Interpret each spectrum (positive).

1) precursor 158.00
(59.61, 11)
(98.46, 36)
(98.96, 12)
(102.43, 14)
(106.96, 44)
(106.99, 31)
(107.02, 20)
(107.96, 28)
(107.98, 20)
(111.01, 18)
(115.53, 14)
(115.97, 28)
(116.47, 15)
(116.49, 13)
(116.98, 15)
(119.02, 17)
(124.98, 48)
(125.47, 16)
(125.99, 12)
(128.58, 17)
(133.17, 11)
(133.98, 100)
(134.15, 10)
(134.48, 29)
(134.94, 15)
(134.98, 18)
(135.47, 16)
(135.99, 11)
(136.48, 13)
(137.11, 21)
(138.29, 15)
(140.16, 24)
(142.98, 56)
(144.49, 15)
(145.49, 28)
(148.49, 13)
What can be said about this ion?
Likely inorganic or metal-containing ion. A better scan would help confirm this. (p = 0.57). Elutes at 754 s.

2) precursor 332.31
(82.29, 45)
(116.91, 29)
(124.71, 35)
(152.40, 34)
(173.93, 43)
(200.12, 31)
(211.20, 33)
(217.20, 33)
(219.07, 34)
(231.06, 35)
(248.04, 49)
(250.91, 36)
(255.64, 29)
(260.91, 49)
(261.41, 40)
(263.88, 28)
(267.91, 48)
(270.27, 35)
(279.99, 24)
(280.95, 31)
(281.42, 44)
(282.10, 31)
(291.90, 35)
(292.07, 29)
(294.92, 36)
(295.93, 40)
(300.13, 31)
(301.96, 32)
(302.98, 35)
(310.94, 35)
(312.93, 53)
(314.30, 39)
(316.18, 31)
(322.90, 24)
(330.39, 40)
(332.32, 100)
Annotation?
Best ion formula, uncertain: C19H42NO3+. This spectrum alone may not be enough to confirm it. Elutes at 1427 s.

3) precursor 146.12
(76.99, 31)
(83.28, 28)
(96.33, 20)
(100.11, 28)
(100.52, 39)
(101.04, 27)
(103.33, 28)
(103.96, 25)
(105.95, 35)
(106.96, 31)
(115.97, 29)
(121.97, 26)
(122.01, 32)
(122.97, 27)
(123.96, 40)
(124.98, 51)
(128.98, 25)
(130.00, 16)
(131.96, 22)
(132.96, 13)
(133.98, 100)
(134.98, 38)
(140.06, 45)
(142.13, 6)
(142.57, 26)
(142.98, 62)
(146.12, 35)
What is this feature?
Best ion formula, uncertain: C7H16NO2+. This spectrum alone may not be enough to confirm it. Elutes at 1457 s.

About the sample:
Organism: Mus musculus
MS platform: maXis
Sample metadata: material: intestine
Data set: Autism MIA mouse model 20140808
Repository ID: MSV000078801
